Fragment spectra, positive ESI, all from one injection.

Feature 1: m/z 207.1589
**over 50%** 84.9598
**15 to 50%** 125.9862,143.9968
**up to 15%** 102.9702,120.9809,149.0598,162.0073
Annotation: Composition C10H23O4+; not identified further. This scan alone may not settle the call. Much of the strong signal is not assigned to this ion. RT 10.1 min.

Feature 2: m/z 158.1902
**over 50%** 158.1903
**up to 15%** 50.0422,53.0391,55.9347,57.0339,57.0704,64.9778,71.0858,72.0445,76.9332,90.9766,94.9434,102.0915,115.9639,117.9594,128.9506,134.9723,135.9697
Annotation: Ion formula probably C10H24N+. RT 10.1 min.

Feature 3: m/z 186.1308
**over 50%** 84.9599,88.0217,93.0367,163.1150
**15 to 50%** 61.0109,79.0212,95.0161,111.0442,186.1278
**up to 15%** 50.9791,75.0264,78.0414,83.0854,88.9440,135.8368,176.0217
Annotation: No annotation. RT 10.1 min.

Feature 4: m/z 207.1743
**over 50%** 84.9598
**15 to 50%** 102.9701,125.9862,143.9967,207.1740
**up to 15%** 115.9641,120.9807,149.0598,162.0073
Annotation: Ion formula probably C14H23O+. The call may need more than this one scan. Much of the strong signal is not assigned to this ion. RT 10.1 min.

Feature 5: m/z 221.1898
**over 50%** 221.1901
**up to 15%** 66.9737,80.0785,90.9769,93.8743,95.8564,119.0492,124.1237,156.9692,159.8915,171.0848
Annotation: Reads as inorganic or metal-containing ion. This scan alone may not settle the call. Confidence 0.78. RT 10.1 min.

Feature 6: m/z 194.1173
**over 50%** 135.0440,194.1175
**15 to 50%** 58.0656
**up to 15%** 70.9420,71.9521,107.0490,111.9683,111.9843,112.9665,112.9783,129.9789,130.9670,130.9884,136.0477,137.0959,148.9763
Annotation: C11H16NO2+; most likely C11H16NO2 as [M]+. No structure assigned. Confidence 0.73. RT 10.2 min.
Structure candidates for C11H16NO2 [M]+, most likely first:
  (4-carboxyphenyl)methyl-trimethylazanium, C[N+](C)(C)Cc1ccc(C(=O)O)cc1: 0.32
  something else: 0.68
Peak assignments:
  58.0656 C3H8N+
  107.0490 C7H7O+ (loss of C4H9NO)
  135.0440 C8H7O2+ (loss of C3H9N)
  137.0959 C9H13O+ (loss of C2H3NO)
  194.1175 C11H16NO2+ precursor

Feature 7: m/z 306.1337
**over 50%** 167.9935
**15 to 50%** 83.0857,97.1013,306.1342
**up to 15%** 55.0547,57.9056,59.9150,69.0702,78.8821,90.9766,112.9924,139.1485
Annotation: Ion formula probably C17H24NS2+. Confidence 0.51. RT 10.2 min.
Peak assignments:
  55.0547 C4H7+
  69.0702 C5H9+
  83.0857 C6H11+
  97.1013 C7H13+
  167.9935 C7H6NS2+
  306.1342 C17H24NS2+ precursor

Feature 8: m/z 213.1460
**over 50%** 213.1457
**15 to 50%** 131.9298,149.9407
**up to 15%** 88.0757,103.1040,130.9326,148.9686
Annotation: Reads as inorganic or metal-containing ion. Confidence 0.80. RT 10.2 min.

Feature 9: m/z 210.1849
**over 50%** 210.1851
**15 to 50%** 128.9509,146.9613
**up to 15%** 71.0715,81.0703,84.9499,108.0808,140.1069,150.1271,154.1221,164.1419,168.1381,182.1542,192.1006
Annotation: Ion formula probably C13H24NO+. This scan alone may not settle the call. RT 10.2 min.

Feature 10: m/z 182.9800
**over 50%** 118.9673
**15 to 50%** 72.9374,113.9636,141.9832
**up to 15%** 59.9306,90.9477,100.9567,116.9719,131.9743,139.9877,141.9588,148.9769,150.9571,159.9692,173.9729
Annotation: Reads as inorganic or metal-containing ion. Confidence 0.80. RT 10.3 min.

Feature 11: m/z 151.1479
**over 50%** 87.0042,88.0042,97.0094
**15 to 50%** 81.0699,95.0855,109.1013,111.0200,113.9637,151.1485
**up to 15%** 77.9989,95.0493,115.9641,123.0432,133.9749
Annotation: Ion formula probably C11H19+. Much of the strong signal is not assigned to this ion. RT 10.3 min.

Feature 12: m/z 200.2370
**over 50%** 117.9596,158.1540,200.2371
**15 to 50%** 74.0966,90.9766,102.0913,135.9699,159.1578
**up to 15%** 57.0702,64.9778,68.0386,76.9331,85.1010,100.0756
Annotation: Composition C13H30N+; not identified further. Much of the strong signal is not assigned to this ion. RT 10.3 min.

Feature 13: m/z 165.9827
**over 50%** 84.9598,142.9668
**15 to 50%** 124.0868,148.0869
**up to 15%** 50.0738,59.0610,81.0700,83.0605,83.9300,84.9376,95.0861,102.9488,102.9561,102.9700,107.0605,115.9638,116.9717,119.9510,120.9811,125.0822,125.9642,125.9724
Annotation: Reads as inorganic or metal-containing ion. Confidence 0.80. RT 10.4 min.

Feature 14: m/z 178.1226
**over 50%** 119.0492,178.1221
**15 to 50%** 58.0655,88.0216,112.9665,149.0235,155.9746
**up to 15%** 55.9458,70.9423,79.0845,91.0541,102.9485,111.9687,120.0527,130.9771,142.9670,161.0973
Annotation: C11H16NO+; most likely C11H15NO as [M+H]+. No structure assigned. RT 10.4 min.

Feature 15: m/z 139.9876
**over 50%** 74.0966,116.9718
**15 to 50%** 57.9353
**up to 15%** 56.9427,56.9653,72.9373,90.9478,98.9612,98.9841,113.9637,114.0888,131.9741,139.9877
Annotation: Reads as inorganic or metal-containing ion. This scan alone may not settle the call. Confidence 0.74. RT 10.4 min.

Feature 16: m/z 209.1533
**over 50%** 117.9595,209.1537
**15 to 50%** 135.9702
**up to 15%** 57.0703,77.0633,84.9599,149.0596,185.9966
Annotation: Reads as inorganic or metal-containing ion. This scan alone may not settle the call. Confidence 0.78. RT 10.4 min.

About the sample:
Acquired on: Q Exactive
Run type: blank
Title: ONR Primary - Rat - fecal
Keywords: ONR, Stool, metabolomics, sleep, GNPS
